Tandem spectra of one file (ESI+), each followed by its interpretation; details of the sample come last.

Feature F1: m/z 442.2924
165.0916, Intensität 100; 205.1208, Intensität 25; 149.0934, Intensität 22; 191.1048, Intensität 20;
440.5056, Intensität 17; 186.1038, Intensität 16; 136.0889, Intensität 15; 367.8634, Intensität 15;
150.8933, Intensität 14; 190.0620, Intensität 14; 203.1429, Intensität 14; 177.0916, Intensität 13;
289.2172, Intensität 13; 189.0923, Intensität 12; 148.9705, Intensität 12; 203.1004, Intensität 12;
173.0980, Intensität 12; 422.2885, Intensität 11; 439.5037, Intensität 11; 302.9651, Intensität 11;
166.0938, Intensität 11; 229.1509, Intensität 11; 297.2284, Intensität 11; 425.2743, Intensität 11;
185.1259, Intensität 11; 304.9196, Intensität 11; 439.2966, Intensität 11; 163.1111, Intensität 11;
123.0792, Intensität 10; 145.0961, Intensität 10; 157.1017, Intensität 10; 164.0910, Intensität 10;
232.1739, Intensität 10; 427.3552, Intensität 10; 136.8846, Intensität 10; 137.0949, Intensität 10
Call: [M+Na]+ of C25H41NO4; a weak lead is 2-hydroxy-5-(octadecanoylamino)benzoic acid, CCCCCCCCCCCCCCCCCC(=O)Nc1ccc(O)c(C(=O)O)c1 or something close to it. Another ion of the same compound would help confirm this. RT = 786 s

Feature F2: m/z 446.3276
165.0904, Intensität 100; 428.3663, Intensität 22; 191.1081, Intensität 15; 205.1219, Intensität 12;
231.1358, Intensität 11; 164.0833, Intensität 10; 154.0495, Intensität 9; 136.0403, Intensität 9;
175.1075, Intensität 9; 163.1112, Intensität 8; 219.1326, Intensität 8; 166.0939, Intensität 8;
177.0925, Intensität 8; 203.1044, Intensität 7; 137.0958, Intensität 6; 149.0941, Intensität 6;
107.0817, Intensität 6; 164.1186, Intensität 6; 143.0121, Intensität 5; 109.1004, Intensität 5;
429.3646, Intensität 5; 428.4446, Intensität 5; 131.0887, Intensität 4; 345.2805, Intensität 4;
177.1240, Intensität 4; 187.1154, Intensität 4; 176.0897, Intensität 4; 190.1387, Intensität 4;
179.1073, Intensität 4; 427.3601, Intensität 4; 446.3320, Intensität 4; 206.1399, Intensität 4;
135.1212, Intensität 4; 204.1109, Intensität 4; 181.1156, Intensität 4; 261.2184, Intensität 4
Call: Best ion formula, uncertain: C27H44NO4+. RT = 791 s

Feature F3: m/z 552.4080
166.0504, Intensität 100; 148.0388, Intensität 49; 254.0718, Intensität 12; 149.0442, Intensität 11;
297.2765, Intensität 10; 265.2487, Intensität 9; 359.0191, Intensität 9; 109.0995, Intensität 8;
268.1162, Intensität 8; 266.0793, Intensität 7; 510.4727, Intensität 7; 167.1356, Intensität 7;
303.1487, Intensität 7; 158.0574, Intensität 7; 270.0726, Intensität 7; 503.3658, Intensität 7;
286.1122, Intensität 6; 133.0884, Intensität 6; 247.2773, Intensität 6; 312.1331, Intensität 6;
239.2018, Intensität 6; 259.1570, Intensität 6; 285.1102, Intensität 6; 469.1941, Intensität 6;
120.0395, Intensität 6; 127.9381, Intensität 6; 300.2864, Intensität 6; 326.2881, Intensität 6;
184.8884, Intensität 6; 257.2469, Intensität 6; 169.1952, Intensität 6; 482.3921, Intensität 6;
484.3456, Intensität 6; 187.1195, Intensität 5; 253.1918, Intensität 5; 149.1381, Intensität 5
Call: Low-mass fragments fit 169.1952 C12H25+, 149.1381 C5H17N4O+. RT = 829 s

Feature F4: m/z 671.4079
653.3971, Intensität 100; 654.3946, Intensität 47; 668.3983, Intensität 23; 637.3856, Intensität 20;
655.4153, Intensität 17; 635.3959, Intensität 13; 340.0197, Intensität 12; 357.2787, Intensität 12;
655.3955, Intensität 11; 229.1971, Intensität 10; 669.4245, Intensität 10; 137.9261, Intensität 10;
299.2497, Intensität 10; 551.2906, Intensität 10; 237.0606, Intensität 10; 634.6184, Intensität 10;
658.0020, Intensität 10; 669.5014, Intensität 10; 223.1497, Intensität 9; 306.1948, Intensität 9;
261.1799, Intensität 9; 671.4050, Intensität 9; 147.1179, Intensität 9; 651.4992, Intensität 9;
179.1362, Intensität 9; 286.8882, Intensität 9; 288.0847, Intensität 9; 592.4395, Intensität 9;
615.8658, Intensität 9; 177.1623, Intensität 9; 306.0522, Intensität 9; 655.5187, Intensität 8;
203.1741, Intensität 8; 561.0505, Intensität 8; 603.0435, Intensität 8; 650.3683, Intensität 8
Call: Losses from the precursor: H2O to 653.3971. Tentative formulas, best first: C41H53F2N4O2+, score 0.67. If right, neutral C41H52F2N4O2, [M+H]+. RT = 855 s

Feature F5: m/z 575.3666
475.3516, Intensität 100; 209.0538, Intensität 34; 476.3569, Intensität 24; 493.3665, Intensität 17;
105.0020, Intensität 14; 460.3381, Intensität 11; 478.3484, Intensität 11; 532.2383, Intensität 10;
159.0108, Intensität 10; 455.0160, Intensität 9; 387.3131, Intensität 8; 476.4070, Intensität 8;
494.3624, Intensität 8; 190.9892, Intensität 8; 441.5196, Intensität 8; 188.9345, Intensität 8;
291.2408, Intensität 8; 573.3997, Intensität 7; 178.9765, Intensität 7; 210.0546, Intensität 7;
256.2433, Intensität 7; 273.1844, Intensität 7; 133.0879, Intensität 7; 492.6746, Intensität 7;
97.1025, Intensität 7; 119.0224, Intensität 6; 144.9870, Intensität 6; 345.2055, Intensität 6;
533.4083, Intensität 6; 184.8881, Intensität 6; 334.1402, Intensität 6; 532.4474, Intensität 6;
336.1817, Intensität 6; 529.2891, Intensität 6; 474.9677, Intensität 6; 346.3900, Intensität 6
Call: Best ion formula, uncertain: C30H52N2NaO7+. RT = 864 s

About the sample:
Sample origin: Homo sapiens
Mass spectrometer: maXis
Study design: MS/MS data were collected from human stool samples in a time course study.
Sample: material: stool; method: maXis instrument, MS/MS
Study: Human Stool Study from Human Stool
